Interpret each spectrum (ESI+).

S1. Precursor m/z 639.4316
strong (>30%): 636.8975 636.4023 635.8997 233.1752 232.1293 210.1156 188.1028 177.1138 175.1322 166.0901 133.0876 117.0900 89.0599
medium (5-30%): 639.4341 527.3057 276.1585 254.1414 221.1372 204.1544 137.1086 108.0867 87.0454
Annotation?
Low-mass fragments fit 89.0599 C4H9O2+. Commonly read as 89.0599 (polyethylene glycol unit), though other structures fit. No formula scored well. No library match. Eluted at 444 s.

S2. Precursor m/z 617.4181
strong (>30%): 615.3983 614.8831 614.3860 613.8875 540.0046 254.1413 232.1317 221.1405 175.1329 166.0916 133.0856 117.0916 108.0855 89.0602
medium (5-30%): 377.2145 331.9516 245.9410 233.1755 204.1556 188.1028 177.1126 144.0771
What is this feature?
Low-mass fragments fit 133.0856 C6H13O3+, 89.0602 C4H9O2+. Commonly read as 133.0856 (polyethylene glycol unit), 89.0602 (polyethylene glycol unit), though other structures fit. No formula scored well. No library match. Eluted at 445 s.

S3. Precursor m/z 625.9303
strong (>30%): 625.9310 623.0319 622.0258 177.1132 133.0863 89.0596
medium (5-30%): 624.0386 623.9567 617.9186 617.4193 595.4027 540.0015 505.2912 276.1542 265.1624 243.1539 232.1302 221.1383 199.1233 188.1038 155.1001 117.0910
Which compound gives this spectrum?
Low-mass fragments fit 133.0863 C6H13O3+, 117.0910 C6H13O2+, 89.0596 C4H9O2+. Commonly read as 133.0863 (polyethylene glycol unit), 89.0596 (polyethylene glycol unit), though other structures fit. No formula scored well. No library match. Eluted at 445 s.

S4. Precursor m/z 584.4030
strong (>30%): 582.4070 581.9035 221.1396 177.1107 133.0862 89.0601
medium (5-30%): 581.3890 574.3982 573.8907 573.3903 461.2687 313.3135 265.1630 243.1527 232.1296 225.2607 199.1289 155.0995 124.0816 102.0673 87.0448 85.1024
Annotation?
Tentative composition C28H58NO11+. The call may need more than this one scan. Eluted at 446 s.

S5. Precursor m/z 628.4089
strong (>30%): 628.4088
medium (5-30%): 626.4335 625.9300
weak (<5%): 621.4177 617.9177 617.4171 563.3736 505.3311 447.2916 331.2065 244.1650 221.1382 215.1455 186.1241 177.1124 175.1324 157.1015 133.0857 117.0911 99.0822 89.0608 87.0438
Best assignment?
Tentative composition C30H62NO10S+. A better scan would help confirm this. Eluted at 447 s.

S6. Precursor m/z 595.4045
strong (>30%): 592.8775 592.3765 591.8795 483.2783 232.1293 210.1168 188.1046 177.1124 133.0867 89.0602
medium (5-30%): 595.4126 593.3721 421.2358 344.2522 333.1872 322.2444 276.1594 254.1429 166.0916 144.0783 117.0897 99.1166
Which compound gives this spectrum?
Low-mass fragments fit 99.1166 C7H15+, 89.0602 C4H9O2+. Commonly read as 89.0602 (polyethylene glycol unit), though other structures fit. No formula scored well. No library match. Eluted at 447 s.

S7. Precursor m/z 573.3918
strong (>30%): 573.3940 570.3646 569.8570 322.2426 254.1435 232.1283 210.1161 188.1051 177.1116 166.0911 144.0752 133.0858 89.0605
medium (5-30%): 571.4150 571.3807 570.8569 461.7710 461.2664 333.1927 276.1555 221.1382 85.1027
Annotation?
Low-mass fragments fit 133.0858 C6H13O3+. Commonly read as 133.0858 (polyethylene glycol unit), though other structures fit. No formula scored well. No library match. Eluted at 447 s.

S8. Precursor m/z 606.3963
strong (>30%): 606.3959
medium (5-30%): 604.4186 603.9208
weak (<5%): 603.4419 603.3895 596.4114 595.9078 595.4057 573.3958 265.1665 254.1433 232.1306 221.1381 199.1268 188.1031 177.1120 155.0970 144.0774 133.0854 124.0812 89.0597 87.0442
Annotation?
Low-mass fragments fit 89.0597 C4H9O2+, 87.0442 C4H7O2+. Commonly read as 89.0597 (polyethylene glycol unit), though other structures fit. No formula scored well. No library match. Eluted at 447 s.
